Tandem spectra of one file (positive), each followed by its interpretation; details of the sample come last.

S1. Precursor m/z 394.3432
large (over 15%): 100.0758 [C5H10NO+],107.0494 [C7H7O+],289.1549,394.3434 [C23H44N3O2+ precursor]
small (up to 15%): 72.0811 [C4H10N+],81.0701,91.8882,101.0792,123.1170,149.0239,171.1497,229.1335,271.1448,278.2480 [C18H32NO+],279.2514,290.1583,376.3332,377.3165
-> Ion C23H44N3O2+, likely [M+H]+ of C23H43N3O2; structure open. (p = 0.82). Retention time: 4.1 min.
Candidates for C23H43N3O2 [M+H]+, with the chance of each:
- CCCCCC=CCC=CCCCC(=O)NCCCCNCCCNC(C)=O (in silico), p=0.14
- none of these, p=0.86

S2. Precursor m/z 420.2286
large (over 15%): 130.0656 [C9H8N+],166.0865 [C9H12NO2+],180.1024 [C10H14NO2+],295.1443 [C18H19N2O2+],296.1478
small (up to 15%): 69.0702,83.0858,93.0699,95.0858,97.0651,97.1013,124.0762,131.0689,148.0760,164.0708,167.0900,291.1707 [C16H23N2O3+],303.1706 [C17H23N2O3+]
-> Best ion formula, uncertain: C25H30N3O3+. (p = 0.61). Retention time: 4.2 min.

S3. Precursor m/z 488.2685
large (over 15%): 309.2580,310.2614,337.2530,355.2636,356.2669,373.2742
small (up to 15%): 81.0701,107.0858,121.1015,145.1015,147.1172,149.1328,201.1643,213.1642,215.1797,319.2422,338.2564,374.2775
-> Ion C24H42NO7S+, likely [M+NH4]+ of C24H38O7S; structure open. Retention time: 4.1 min.

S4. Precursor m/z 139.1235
large (over 15%): 139.1234 [C8H15N2+ precursor]
small (up to 15%): 56.9653,70.0655 [C4H8N+],72.0810 [C4H10N+],72.9375,74.0968 [C4H12N+],96.0809 [C6H10N+],97.0762 [C5H9N2+],98.0602,98.0966 [C6H12N+],108.0445,111.0918 [C6H11N2+],111.9687,113.9640,116.9721,122.0604,124.1125,125.1076 [C7H13N2+]
-> Best ion formula, uncertain: C8H15N2+. This spectrum alone may not be enough to confirm it. (p = 0.73). Retention time: 4.0 min.

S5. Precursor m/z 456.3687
large (over 15%): 129.0913 [C7H13O2+],367.2997 [C26H39O+],385.3105 [C26H41O2+],386.3138,403.3211 [C26H43O3+]
small (up to 15%): 83.0857 [C6H11+],95.0856 [C7H11+],111.0806 [C7H11O+],113.0962 [C7H13O+],135.1171 [C10H15+],145.1014 [C11H13+],159.1171 [C12H15+],161.1326 [C12H17+],213.1640 [C16H21+],253.1952,323.2740 [C24H35+],349.2893,404.3243
-> [M+NH4]+ of C26H46O5; a weak lead is CC(O)C(O)CCC(C)C1CCC2C3C(O)CC4CC(O)CCC4(C)C3CC(O)C12C or something close to it. (p = 0.52). Retention time: 4.2 min.
Candidates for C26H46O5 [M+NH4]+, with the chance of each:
- CC(O)C(O)CCC(C)C1CCC2C3C(O)CC4CC(O)CCC4(C)C3CC(O)C12C, p=0.22
- CC(CCC(O)CCO)C1CCC2C3C(O)CC4CC(O)CCC4(C)C3CC(O)C12C, p=0.13
- none of these, p=0.65

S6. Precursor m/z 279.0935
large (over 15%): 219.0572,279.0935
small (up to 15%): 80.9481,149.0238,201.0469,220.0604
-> Best ion formula, uncertain: C18H16OP+. Retention time: 4.2 min.

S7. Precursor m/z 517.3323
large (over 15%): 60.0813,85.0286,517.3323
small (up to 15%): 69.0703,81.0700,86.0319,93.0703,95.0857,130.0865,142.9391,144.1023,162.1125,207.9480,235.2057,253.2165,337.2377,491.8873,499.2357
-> Fragments with one fitting formula: 162.1125 C7H16NO3+, 144.1023 C7H14NO2+, 130.0865 C6H12NO2+, 95.0857 C7H11+, 93.0703 C7H9+, 85.0286 C4H5O2+, 69.0703 C5H9+, 60.0813 C3H10N+. Often a marker: 85.0286 (the acylcarnitine marker); isomers are possible. Candidate ion formulas, none certain: C26H49N2O6S+ 0.09. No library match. Retention time: 4.0 min.

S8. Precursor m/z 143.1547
large (over 15%): 72.0811 [C4H10N+],84.9599,100.1122 [C6H14N+],114.1154,121.9664,143.1546 [C8H19N2+ precursor]
small (up to 15%): 58.0657,79.0181,85.0762 [C4H9N2+],86.0966 [C5H12N+],98.0602,98.0966 [C6H12N+],101.1155,102.9703,103.9558,113.1075 [C6H13N2+],115.1188,120.0239
-> Ion C8H19N2+, likely [M+H]+ of C8H18N2; structure open. (p = 0.74). Retention time: 4.1 min.

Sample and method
Organism or sample type: Homo sapiens
Instrument: Q Exactive
Preparation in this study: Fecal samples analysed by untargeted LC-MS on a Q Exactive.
Material: feces
Clinical group: inflammatory bowel disease
Project: IBD Stool Samples Metabolomics
